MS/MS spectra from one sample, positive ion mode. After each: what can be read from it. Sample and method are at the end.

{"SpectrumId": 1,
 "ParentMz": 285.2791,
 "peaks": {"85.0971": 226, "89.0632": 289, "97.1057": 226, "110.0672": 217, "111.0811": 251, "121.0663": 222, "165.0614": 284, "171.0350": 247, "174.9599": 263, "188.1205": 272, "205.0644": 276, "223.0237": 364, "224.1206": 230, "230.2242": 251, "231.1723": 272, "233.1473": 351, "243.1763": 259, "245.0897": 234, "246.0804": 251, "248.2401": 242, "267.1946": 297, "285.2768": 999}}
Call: Tentative composition C18H37O2+. Much of the strong signal is not assigned to this ion. Observed at 225 s.

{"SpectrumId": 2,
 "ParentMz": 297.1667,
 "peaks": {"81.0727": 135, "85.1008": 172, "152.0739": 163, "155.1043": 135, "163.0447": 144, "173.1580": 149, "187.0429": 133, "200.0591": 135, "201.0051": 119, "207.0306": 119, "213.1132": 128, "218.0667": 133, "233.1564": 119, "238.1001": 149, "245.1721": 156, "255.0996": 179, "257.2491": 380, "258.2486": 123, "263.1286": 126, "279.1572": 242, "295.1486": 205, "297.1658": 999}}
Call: Losses from the precursor: H2O to 279.1572. Small ions: 85.1008 C6H13+. Observed at 227 s.

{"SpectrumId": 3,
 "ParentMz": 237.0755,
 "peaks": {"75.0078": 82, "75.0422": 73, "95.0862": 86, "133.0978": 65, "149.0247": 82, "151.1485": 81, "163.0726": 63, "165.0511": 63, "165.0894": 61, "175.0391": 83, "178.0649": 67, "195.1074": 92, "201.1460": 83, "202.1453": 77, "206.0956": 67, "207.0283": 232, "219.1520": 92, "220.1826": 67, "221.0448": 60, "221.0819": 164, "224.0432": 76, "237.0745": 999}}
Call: Tentative composition C12H13O5+. Observed at 228 s.

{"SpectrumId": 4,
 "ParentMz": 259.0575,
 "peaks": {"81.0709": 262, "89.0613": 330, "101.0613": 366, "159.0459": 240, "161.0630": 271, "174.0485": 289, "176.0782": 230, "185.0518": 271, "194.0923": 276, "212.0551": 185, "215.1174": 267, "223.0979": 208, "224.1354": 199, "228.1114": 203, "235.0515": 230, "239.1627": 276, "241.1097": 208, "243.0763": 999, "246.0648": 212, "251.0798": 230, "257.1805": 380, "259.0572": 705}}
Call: Tentative composition C12H12NaO5+. This ion alone may not settle the call. Much of the strong signal is not assigned to this ion. Observed at 228 s.

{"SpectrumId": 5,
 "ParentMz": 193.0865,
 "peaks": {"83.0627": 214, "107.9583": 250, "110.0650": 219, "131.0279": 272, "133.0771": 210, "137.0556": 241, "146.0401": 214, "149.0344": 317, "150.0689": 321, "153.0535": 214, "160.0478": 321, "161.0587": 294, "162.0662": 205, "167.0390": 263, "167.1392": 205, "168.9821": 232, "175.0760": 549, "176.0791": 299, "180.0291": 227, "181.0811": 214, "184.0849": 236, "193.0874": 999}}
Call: Likely formula C11H12O3 ([M+H]+, ion C11H13O3+). Much of the strong signal is not assigned to this ion. Observed at 230 s.

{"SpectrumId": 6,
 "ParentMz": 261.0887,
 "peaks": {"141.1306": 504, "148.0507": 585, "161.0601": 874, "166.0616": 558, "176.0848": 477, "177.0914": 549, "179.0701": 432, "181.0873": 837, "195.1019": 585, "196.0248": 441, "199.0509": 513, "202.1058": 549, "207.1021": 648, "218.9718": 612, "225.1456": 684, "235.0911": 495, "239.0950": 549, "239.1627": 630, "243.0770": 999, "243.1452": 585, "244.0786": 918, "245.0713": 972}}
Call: Losses from the precursor: H2O to 243.0770. Observed at 233 s.

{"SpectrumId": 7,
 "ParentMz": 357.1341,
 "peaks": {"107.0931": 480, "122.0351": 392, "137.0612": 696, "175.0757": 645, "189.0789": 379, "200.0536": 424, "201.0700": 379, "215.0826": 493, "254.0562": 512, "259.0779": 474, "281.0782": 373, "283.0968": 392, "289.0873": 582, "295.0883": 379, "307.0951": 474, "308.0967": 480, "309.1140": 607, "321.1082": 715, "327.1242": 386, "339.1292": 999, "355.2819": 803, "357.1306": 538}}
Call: Likely formula C20H20O6 ([M+H]+, ion C20H21O6+). Observed at 237 s.

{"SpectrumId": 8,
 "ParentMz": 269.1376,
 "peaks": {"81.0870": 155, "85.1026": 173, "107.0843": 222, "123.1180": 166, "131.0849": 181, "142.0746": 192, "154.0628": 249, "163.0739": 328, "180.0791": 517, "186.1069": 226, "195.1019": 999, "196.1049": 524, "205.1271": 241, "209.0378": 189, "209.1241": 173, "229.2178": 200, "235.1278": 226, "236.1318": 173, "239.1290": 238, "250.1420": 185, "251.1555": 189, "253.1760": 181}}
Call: Tentative composition C14H21O5+. A better scan would help confirm this. Observed at 241 s.

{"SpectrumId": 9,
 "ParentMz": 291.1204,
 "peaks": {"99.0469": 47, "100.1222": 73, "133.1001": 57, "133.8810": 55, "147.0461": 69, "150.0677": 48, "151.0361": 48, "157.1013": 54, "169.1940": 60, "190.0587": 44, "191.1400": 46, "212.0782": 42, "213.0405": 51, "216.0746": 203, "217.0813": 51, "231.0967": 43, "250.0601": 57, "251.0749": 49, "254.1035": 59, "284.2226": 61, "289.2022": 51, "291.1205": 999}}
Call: Tentative composition C14H20NaO5+. Observed at 244 s.

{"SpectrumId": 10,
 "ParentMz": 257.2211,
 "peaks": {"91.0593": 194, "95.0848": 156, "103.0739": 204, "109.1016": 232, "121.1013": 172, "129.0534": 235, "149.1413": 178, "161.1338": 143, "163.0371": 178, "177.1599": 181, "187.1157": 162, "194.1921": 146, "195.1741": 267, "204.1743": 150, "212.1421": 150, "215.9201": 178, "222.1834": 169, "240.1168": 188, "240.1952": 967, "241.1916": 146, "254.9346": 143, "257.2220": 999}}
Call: Losses from the precursor: NH3 to 240.1952, H2O + NH3 to 222.1834. Small ions: 109.1016 C8H13+, 95.0848 C7H11+. Candidate ion formulas, none certain: C14H29N2O2+ 0.48. Observed at 245 s.

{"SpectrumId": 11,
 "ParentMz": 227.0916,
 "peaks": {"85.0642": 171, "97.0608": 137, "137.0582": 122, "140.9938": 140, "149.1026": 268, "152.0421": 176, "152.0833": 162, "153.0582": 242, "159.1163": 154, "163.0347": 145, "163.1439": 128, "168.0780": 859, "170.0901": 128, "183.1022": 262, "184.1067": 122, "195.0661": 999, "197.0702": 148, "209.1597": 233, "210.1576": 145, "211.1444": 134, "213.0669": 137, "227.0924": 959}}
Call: Likely formula C11H14O5 ([M+H]+, ion C11H15O5+). Observed at 255 s.

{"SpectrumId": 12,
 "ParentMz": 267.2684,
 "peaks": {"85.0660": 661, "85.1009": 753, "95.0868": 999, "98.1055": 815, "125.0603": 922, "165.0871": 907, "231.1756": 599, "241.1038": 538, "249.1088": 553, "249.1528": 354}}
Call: Ion formula C18H35O+; adduct and structure open. Observed at 258 s.

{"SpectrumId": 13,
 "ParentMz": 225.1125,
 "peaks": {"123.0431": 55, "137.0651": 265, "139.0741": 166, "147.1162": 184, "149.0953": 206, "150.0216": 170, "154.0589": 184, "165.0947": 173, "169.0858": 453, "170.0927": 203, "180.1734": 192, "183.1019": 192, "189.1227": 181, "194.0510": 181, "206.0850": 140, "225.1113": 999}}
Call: Likely formula C12H16O4 ([M+H]+, ion C12H17O4+). Observed at 262 s.

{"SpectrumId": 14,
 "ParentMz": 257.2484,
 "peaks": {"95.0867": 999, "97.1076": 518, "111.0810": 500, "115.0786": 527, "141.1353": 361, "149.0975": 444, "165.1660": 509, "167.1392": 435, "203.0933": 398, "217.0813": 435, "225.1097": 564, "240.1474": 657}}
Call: Tentative composition C16H33O2+. Much of the strong signal is not assigned to this ion. Observed at 266 s.

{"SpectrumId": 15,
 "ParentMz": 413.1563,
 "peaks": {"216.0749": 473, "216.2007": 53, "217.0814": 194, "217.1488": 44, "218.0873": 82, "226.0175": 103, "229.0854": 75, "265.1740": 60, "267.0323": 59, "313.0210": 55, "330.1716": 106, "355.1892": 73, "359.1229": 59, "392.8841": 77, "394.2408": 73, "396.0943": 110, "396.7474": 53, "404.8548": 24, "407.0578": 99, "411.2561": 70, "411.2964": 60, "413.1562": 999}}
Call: Tentative composition C21H26NaO7+. A better scan would help confirm this. Observed at 269 s.

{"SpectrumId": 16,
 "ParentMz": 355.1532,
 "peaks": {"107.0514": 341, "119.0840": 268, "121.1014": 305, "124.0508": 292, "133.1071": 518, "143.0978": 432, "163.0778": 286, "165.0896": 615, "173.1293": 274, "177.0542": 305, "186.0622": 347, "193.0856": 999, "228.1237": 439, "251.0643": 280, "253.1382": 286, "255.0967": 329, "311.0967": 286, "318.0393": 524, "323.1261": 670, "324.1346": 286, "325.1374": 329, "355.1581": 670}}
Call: Losses from the precursor: CH4O to 323.1261. Small ions: 121.1014 C9H13+. Observed at 273 s.

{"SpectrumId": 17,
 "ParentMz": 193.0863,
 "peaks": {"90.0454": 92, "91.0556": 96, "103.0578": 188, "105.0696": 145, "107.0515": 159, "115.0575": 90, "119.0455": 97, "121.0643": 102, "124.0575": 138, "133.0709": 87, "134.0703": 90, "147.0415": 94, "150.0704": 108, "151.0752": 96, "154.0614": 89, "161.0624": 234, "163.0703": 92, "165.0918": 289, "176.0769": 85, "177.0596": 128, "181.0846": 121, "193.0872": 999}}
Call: Likely formula C11H12O3 ([M+H]+, ion C11H13O3+). Observed at 274 s.

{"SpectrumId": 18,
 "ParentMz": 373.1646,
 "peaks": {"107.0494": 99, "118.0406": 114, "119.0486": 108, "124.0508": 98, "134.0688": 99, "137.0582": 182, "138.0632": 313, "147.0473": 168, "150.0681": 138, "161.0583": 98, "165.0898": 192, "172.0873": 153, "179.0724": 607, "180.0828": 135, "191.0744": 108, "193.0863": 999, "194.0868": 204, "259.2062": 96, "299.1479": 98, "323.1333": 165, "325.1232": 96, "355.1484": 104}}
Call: Likely formula C21H24O6 ([M+H]+, ion C21H25O6+). Observed at 274 s.

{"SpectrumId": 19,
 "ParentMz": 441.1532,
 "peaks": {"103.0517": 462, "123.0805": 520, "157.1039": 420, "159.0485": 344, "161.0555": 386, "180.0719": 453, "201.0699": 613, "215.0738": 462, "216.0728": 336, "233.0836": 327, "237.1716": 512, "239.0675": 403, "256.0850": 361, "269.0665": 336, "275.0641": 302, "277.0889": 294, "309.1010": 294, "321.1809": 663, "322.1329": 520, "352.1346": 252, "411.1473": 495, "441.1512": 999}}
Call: Tentative composition C22H26NaO8+. This ion alone may not settle the call. Observed at 277 s.

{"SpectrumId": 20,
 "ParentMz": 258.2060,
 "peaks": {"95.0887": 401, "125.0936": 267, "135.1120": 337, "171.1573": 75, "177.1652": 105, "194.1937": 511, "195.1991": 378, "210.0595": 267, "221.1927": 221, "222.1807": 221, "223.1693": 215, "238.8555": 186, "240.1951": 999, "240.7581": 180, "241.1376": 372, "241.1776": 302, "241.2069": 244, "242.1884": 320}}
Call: Likely formula C14H27NO3 ([M+H]+, ion C14H28NO3+). Observed at 278 s.

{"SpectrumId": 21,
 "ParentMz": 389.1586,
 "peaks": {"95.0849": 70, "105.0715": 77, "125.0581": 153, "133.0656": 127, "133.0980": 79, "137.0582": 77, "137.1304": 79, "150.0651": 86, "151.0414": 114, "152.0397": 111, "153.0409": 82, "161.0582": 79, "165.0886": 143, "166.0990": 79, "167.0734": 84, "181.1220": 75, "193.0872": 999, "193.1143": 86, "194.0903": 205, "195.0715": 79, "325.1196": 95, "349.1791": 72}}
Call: Likely formula C21H24O7 ([M+H]+, ion C21H25O7+). A better scan would help confirm this. Observed at 281 s.
Peaks:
  m/z 95.0849 C7H11+
  m/z 133.0656 C9H9O+
  m/z 181.1220 C11H17O2+
  m/z 193.0872 C11H13O3+

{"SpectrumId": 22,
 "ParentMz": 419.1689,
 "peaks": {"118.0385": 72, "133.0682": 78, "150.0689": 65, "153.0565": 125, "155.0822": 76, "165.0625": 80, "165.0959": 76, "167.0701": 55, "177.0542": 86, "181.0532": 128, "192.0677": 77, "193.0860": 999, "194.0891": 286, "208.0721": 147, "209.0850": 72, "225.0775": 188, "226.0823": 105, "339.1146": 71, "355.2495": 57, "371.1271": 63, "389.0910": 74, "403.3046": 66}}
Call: Likely formula C22H26O8 ([M+H]+, ion C22H27O8+). Observed at 281 s.
Peaks:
  m/z 167.0701 C9H11O3+
  m/z 177.0542 C10H9O3+
  m/z 193.0860 C11H13O3+
  m/z 208.0721 C11H12O4+•
  m/z 226.0823 C11H14O5+•

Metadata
Organism or sample type: Homo sapiens
Instrument: maXis
Preparation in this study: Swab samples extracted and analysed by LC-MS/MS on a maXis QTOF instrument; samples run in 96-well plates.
Material: skin of right hand
Title: Amazon skin and environmental samples
